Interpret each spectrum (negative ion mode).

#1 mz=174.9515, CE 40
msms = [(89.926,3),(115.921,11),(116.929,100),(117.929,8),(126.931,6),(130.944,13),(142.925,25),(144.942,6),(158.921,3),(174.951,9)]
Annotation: Likely inorganic or metal-containing ion. Eluted at 820 s.

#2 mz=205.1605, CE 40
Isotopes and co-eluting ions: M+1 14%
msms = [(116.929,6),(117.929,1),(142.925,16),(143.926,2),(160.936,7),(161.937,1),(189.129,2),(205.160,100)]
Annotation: Tentative composition C14H21O-. Eluted at 834 s.

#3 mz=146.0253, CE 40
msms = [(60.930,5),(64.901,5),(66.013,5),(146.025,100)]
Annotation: C8H4NO2-; most likely C8H5NO2 as [M-H]-. No structure assigned. Eluted at 828 s.

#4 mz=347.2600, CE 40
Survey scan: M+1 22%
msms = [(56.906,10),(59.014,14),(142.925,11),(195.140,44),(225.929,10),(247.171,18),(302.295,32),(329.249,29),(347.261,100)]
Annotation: C22H35O3-; most likely C22H36O3 as [M-H]-. No structure assigned. This scan alone may not settle the call. Eluted at 835 s.
Ranked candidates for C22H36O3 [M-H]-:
- 0.35 CCCCCC(O)C=CC1CC2CC(C2)C1CC=CCCCC(=O)O
- 0.03 CCCCCC(O)C=CC1C2CCC(C2)C1CC=CCCCC(=O)O
- 0.62 something else
Peaks:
- 59.014 = C2H3O2-
- 195.140 = C12H19O2-
- 247.171 = C16H23O2-
- 329.249 = C22H33O2- (H2O lost)
- 347.261 = C22H35O3- precursor

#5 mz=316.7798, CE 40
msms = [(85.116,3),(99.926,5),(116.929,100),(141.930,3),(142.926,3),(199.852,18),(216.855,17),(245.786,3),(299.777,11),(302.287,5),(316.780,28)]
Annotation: Likely inorganic or metal-containing ion. Eluted at 822 s.

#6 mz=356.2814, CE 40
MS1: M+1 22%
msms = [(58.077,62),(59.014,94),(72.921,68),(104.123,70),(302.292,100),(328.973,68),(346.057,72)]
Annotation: Tentative composition C20H38NO4-. This scan alone may not settle the call. Some main peaks are unassigned, so the spectrum may be mixed. Eluted at 822 s.

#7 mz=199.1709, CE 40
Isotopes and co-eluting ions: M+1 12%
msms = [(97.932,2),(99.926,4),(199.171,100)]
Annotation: Composition C12H23O2-; not identified further. Eluted at 817 s.

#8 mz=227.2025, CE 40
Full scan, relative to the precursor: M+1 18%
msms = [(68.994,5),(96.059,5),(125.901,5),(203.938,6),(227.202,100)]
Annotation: Tentative composition C14H27O2-. Eluted at 819 s.

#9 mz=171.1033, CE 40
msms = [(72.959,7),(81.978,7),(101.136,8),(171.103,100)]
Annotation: Tentative composition C9H15O3-. The spectrum may be mixed. Eluted at 836 s.

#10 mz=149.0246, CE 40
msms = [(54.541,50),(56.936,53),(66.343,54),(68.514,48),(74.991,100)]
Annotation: Composition C8H5O3-; not identified further. This scan alone may not settle the call. Some main peaks are unassigned, so the spectrum may be mixed. Eluted at 829 s.

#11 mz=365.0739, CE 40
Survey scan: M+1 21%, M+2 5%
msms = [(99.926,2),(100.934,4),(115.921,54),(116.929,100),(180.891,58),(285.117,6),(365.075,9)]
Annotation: Likely inorganic or metal-containing ion. Eluted at 821 s.

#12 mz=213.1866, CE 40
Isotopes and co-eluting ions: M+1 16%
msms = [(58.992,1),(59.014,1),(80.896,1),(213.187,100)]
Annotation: C13H25O2-; most likely C13H26O2 as [M-H]-. No structure assigned. Eluted at 835 s.

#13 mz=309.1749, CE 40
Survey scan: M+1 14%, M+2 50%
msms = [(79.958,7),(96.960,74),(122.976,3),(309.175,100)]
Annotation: [M-H]- of C14H30O5S; probably C12-ae1s (tentative), CCCCCCCCCCCCOCCOS(=O)(=O)O or a near isomer. Class: Organic sulfuric acids and derivatives. Eluted at 835 s.
Ranked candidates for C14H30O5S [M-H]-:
- 0.81 C12-ae1s (tentative), CCCCCCCCCCCCOCCOS(=O)(=O)O
- 0.19 something else
Peaks:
- 96.960 = HO4S-
- 309.175 = C14H29O5S- precursor

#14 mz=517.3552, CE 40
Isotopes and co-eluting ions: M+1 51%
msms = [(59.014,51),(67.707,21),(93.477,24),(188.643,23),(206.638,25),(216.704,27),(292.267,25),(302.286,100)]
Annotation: Tentative composition C31H49O6-. Some main peaks are unassigned, so the spectrum may be mixed. Eluted at 836 s.

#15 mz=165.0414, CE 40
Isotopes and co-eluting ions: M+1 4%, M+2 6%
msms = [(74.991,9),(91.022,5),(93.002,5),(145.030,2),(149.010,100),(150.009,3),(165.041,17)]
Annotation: Candidate ion formulas, none certain: C6H13OS2- 0.39. Eluted at 825 s.

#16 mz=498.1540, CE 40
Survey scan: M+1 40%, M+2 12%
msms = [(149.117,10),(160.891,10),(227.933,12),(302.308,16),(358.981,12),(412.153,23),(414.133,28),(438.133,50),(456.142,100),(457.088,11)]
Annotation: Losses from the precursor: C2H2O to 456.142, C2H4O2 to 438.133, C3H2O3 to 412.153. Candidate ion formulas, none certain: C24H24N3O9- 0.12. Eluted at 835 s.

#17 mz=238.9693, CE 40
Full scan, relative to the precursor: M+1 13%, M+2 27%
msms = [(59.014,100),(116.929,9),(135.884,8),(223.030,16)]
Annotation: [M-H]- of C6H8O6S2; best candidate, uncertain: Sulfanegen, O=C(O)C1(O)CSC(O)(C(=O)O)CS1. This scan alone may not settle the call. Eluted at 831 s.
Ranked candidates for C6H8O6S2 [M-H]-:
- 0.50 Sulfanegen, O=C(O)C1(O)CSC(O)(C(=O)O)CS1
- 0.08 5-formyloxy-2,5-dihydroxy-1,4-dithiane-2-carboxylic acid, O=COC1(O)CSC(O)(C(=O)O)CS1
- 0.42 something else
Peaks:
- 59.014 = C2H3O2-

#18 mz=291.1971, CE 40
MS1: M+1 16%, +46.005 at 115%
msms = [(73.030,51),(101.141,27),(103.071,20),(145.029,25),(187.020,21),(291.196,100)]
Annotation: Composition C18H27O3-; not identified further. This scan alone may not settle the call. Eluted at 830 s.

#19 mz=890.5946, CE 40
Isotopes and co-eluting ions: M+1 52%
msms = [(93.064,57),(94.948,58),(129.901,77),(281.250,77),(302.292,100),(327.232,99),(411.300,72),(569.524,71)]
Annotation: Composition C50H85NO10P-; not identified further. Class: Glycerophospholipids. This scan alone may not settle the call. Eluted at 822 s.
Peaks:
- 281.250 = C18H33O2-
- 327.232 = C15H36O5P-
- 411.300 = C23H41NO5-•

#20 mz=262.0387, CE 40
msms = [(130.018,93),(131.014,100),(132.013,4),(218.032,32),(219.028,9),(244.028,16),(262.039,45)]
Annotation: Likely metal adduct ion. Eluted at 832 s.

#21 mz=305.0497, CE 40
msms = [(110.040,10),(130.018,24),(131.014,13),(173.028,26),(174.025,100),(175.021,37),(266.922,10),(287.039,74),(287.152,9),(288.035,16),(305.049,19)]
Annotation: Losses from the precursor: H2O to 287.039. Candidate ion formulas, none certain: C14H11FN2O3P- 0.39; C15H11ClFN2O2- 0.11. Eluted at 827 s.

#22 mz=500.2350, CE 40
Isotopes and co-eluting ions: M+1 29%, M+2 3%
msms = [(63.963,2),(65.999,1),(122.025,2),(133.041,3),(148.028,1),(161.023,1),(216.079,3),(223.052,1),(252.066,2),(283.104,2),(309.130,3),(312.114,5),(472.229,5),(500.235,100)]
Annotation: [M-H]- of C25H35N5O4S; a weak lead is CCCCC(CC)CNS(=O)(=O)c1ccc(N=Nc2c(C)c(C#N)c(O)n(CCCC)c2=O)cc1 or something close to it. Class: Pyridines and derivatives. Eluted at 838 s.
Ranked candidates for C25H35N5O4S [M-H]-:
- 0.39 CCCCC(CC)CNS(=O)(=O)c1ccc(N=Nc2c(C)c(C#N)c(O)n(CCCC)c2=O)cc1
- 0.61 something else
Peaks:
- 65.999 = C3NO-
- 122.025 = C6H4NO2-
- 133.041 = C7H5N2O-
- 148.028 = C7H4N2O2-•
- 252.066 = C13H8N4O2-•
- 283.104 = C17H17NOS-•
- 312.114 = C12H18N5O3S-
- 500.235 = C25H34N5O4S- precursor

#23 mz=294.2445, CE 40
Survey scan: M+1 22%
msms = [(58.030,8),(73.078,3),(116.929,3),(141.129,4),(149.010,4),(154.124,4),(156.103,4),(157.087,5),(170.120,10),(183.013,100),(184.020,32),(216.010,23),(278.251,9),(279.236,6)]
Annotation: Composition C18H32NO2-; not identified further. This scan alone may not settle the call. Some main peaks are unassigned, so the spectrum may be mixed. Eluted at 827 s.

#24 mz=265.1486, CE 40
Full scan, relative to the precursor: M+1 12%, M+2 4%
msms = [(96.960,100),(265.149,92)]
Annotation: [M-H]- of C12H26O4S; probably Dodecyl sulfate, CCCCCCCCCCCCOS(=O)(=O)O or a near isomer. Class: Organic sulfuric acids and derivatives. Eluted at 821 s.
Ranked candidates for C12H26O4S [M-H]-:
- 0.80 Dodecyl sulfate, CCCCCCCCCCCCOS(=O)(=O)O
- 0.20 something else
Peaks:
- 96.960 = HO4S-
- 265.149 = C12H25O4S- precursor

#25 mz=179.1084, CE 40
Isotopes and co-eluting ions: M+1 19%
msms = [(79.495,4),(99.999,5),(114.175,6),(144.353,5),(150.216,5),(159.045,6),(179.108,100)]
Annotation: Tentative composition C11H15O2-. This scan alone may not settle the call. Eluted at 831 s.

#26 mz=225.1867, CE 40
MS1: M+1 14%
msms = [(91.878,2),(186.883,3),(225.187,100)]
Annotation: Composition C14H25O2-; not identified further. Another ion of the same compound would help confirm this. Eluted at 832 s.

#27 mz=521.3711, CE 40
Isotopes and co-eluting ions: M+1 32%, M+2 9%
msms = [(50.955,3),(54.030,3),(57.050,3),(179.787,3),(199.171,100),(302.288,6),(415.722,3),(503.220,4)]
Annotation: Candidate ion formulas, none certain: C27H53O9- 0.77. Eluted at 821 s.

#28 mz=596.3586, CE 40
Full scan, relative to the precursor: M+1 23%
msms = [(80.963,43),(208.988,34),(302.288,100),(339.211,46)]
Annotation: Tentative composition C28H55NO10P-. This scan alone may not settle the call. Eluted at 818 s.

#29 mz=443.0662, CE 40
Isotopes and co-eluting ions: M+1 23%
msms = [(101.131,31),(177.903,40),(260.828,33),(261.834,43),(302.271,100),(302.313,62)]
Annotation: Likely inorganic or metal-containing ion. This scan alone may not settle the call. Eluted at 822 s.

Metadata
Sample origin: Mus musculus
Mass spectrometer: Thermo Q Exactive HF hybrid Orbitrap
Preparation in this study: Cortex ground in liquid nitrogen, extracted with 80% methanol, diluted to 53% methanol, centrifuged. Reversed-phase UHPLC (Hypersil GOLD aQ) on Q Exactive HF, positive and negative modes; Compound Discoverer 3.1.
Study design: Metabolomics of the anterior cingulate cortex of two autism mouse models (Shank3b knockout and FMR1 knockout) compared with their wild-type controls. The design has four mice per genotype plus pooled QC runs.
Genotype: wild type
Strain: C57 (wild-type control for Shank3b)
Material: anterior cingulate cortex
Sample: treatment: WT
Title: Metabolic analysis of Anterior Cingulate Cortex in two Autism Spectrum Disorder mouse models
